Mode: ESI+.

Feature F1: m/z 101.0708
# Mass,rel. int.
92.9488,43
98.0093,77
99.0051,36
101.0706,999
Ion formula probably C4H9N2O+. A better scan would help confirm this. It comes off at 13.3 min.

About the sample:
Sample origin: Citrus sinensis
MS platform: maXis 4G
Preparation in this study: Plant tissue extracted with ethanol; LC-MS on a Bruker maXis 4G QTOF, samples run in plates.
Hlb disease rating: 1
Material: Roots
Genotype: rootstock: Swingle
Health: Survivor
Strain: Hamlin
Dataset: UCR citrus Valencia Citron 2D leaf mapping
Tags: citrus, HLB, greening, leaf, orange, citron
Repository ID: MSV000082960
